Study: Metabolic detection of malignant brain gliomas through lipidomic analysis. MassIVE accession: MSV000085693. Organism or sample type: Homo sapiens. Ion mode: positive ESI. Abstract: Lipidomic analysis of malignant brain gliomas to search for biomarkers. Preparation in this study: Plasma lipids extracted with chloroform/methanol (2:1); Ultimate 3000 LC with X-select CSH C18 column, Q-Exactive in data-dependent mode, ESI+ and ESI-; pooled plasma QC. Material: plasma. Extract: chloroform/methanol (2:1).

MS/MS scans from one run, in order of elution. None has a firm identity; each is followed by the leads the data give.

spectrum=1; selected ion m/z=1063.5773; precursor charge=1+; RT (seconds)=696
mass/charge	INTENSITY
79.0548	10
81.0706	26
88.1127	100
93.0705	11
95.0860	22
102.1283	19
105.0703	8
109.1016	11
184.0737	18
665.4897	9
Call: Small ions: 109.1016 C8H13+, 105.0703 C8H9+, 102.1283 C6H16N+, 95.0860 C7H11+, 93.0705 C7H9+, 88.1127 C5H14N+, 81.0706 C6H9+, 79.0548 C6H7+.

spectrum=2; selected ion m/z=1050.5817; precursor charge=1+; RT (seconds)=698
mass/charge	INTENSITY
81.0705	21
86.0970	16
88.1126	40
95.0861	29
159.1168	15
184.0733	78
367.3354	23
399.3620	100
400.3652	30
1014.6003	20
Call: Small ions: 95.0861 C7H11+, 88.1126 C5H14N+, 86.0970 C5H12N+, 81.0705 C6H9+.

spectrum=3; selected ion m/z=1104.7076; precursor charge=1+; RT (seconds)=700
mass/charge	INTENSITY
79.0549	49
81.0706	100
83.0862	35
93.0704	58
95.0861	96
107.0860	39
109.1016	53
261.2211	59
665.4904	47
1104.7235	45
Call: Small ions: 109.1016 C8H13+, 107.0860 C8H11+, 95.0861 C7H11+, 93.0704 C7H9+, 83.0862 C6H11+, 81.0706 C6H9+, 79.0549 C6H7+.

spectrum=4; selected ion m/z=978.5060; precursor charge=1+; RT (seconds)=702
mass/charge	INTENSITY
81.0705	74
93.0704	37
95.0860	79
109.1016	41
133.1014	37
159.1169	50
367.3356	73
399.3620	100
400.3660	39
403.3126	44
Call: Small ions: 133.1014 C10H13+, 109.1016 C8H13+, 95.0860 C7H11+, 93.0704 C7H9+, 81.0705 C6H9+.

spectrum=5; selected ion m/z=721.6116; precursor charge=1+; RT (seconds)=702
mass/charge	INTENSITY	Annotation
81.0705	24	C6H9+
83.0862	14	C6H11+
95.0860	26	C7H11+
109.1016	23	C8H13+
135.1170	20	C10H15+
147.1168	37	C11H15+
161.1324	28	C12H17+
175.1481	14	C13H19+
369.3515	100	C27H45+
370.3547	15
Call: Best ion formula, uncertain: C48H81O4+.

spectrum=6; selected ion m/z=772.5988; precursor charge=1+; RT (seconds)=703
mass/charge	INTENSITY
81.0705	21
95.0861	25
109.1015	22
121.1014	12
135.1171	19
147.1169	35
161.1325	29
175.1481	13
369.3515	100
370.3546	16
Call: Small ions: 147.1169 C11H15+, 135.1171 C10H15+, 121.1014 C9H13+, 109.1015 C8H13+, 95.0861 C7H11+, 81.0705 C6H9+.

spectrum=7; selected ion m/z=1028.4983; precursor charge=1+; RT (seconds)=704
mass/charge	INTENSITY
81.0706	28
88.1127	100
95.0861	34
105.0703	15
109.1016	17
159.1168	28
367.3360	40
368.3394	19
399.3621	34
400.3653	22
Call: Small ions: 109.1016 C8H13+, 105.0703 C8H9+, 95.0861 C7H11+, 88.1127 C5H14N+, 81.0706 C6H9+.

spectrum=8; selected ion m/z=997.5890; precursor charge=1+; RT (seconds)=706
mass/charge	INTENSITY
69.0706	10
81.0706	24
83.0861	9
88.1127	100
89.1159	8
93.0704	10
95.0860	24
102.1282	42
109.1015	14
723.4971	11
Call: Small ions: 109.1015 C8H13+, 102.1282 C6H16N+, 95.0860 C7H11+, 93.0704 C7H9+, 88.1127 C5H14N+, 83.0861 C6H11+, 81.0706 C6H9+, 69.0706 C5H9+.
